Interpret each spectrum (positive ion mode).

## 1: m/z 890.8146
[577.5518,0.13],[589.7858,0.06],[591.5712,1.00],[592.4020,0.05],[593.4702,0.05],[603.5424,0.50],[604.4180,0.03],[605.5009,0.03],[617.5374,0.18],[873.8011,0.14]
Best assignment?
Ion formula C56H108NO6+; adduct and structure open. Class: Glycerolipids. A better scan would help confirm this. tR 1692 s.
Fragment ions: 591.5712 C39H75O3+; 617.5374 C39H71NO4+•

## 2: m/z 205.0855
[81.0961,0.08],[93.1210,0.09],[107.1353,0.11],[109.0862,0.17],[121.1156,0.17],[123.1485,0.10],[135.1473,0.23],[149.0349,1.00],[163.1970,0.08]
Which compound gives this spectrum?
Ion formula probably C12H13O3+. A better scan would help confirm this. Much of the strong signal is not assigned to this ion. tR 1697 s.

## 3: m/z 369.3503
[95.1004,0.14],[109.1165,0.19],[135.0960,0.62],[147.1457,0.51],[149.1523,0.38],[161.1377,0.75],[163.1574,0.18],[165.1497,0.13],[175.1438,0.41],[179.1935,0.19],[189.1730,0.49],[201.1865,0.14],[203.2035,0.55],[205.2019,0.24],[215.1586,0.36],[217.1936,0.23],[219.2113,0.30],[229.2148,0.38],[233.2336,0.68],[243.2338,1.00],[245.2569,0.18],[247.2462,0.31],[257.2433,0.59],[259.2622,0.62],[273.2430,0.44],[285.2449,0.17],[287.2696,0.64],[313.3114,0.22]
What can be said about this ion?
Ion formula probably C27H45+. A better scan would help confirm this. Much of the strong signal is not assigned to this ion. tR 1711 s.

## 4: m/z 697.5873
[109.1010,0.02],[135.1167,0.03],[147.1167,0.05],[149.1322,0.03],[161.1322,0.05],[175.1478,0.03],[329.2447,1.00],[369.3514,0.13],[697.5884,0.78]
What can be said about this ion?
Likely formula C47H78O2 ([M+Na]+, ion C47H78NaO2+). Class: Steroids and steroid derivatives. tR 1709 s.
Fragment ions: 147.1167 C11H15+; 161.1322 C12H17+; 329.2447 C20H34NaO2+; 369.3514 C27H45+; 697.5884 C47H78NaO2+ (precursor)

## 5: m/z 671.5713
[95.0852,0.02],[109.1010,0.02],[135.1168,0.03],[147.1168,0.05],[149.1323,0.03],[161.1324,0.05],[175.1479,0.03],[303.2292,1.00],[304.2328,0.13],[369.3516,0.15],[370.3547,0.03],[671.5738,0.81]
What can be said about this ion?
Tentatively the lipid CE 18:2 (C45H76O2, [M+Na]+). tR 1706 s.
Fragment ions: 147.1168 C11H15+; 161.1324 C12H17+; 303.2292 C18H32NaO2+; 369.3516 C27H45+; 671.5738 C45H76NaO2+ (precursor)

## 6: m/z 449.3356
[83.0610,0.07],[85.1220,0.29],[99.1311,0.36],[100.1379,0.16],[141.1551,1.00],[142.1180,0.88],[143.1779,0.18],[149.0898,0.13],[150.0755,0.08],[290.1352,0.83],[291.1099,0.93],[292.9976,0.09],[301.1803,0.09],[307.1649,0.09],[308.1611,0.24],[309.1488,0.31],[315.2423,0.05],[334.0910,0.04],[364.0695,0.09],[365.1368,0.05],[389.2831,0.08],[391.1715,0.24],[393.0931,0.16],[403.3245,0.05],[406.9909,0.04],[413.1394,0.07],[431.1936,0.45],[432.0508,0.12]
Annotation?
Ion formula probably C26H45N2O4+. A better scan would help confirm this. Much of the strong signal is not assigned to this ion. tR 1729 s.

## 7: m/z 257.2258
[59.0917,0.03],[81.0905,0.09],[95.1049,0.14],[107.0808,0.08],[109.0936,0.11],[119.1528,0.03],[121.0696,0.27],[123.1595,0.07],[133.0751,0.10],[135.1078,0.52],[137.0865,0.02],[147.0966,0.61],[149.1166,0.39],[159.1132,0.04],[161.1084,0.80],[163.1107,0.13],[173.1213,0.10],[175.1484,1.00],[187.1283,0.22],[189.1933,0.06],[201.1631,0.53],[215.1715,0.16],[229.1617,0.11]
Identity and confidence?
Ion formula probably C19H29+. Much of the strong signal is not assigned to this ion. tR 1700 s.

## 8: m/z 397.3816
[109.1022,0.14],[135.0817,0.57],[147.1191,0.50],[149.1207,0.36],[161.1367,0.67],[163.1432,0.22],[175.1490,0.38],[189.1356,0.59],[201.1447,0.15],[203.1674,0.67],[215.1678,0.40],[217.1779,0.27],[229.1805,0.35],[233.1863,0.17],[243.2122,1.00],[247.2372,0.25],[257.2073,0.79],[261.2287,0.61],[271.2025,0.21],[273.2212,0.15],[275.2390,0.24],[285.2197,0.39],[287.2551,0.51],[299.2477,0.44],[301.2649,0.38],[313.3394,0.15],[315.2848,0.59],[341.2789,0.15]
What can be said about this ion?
Ion formula probably C29H49+. A better scan would help confirm this. Much of the strong signal is not assigned to this ion. tR 1731 s.

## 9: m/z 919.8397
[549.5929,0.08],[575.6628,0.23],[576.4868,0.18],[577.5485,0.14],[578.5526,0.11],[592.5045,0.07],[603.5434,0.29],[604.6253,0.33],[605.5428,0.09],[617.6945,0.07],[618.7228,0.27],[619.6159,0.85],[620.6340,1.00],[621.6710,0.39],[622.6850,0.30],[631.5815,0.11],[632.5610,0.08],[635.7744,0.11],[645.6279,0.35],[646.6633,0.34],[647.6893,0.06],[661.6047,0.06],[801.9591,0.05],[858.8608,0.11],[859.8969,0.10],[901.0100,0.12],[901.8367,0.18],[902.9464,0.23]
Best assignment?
Ion formula probably C57H111N2O6+. A better scan would help confirm this. tR 1715 s.
Fragment ions: 576.4868 C35H64N2O4+•; 578.5526 C37H72NO3+; 617.6945 C44H89+; 619.6159 C40H79N2O2+; 620.6340 C41H82NO2+; 622.6850 C42H88NO+; 632.5610 C40H74NO4+; 645.6279 C42H81N2O2+; 901.8367 C57H109N2O5+ (loss of H2O)

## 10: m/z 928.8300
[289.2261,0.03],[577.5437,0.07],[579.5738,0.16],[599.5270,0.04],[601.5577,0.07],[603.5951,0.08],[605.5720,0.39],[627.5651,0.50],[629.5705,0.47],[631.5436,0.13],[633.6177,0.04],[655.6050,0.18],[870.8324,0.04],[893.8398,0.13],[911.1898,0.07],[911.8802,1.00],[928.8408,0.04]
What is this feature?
Ion formula probably C59H110NO6+. tR 1695 s.

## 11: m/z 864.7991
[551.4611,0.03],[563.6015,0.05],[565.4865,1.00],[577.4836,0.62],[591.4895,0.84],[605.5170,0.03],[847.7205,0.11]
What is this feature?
Ion formula probably C54H106NO6+. Much of the strong signal is not assigned to this ion. tR 1692 s.

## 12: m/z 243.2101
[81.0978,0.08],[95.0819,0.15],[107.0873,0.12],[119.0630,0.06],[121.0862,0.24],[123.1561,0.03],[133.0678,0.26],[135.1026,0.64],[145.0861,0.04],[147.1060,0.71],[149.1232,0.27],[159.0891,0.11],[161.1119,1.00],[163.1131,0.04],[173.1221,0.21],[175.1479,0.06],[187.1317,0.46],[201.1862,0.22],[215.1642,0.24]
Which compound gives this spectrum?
Ion formula C18H27+; adduct and structure open. A better scan would help confirm this. Much of the strong signal is not assigned to this ion. tR 1700 s.

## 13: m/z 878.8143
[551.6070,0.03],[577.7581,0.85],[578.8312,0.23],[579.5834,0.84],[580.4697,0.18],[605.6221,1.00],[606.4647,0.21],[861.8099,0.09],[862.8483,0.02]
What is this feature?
Likely formula C55H104O6 ([M+NH4]+, ion C55H108NO6+). tR 1711 s.

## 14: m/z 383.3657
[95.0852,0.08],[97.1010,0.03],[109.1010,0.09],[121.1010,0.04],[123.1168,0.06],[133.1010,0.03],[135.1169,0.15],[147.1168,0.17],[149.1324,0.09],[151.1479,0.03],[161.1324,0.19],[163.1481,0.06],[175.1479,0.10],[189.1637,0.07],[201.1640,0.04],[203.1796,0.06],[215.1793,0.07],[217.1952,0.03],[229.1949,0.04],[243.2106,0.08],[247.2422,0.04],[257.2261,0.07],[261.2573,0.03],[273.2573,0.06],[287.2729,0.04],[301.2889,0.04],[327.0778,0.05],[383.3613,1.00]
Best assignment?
Ranked ion formulas (unconfirmed): C28H47+, score 0.81. Under C28H47+: fragment formulas: 301.2889 C22H37+, 287.2729 C21H35+, 273.2573 C20H33+, 261.2573 C19H33+, 257.2261 C19H29+, 247.2422 C18H31+, 243.2106 C18H27+, 229.1949 C17H25+, 217.1952 C16H25+, 215.1793 C16H23+, 203.1796 C15H23+, 201.1640 C15H21+, 189.1637 C14H21+, 175.1479 C13H19+, 163.1481 C12H19+, 161.1324 C12H17+, 151.1479 C11H19+, 149.1324 C11H17+, 147.1168 C11H15+, 135.1169 C10H15+, 133.1010 C10H13+, 123.1168 C9H15+, 121.1010 C9H13+, 109.1010 C8H13+, 97.1010 C7H13+, 95.0852 C7H11+. tR 1720 s.

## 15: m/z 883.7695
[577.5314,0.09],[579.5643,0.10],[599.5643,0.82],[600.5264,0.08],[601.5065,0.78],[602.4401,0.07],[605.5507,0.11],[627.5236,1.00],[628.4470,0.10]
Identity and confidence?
Ion formula C55H104NaO6+; adduct and structure open. A better scan would help confirm this. tR 1717 s.

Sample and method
Organism: Homo sapiens
This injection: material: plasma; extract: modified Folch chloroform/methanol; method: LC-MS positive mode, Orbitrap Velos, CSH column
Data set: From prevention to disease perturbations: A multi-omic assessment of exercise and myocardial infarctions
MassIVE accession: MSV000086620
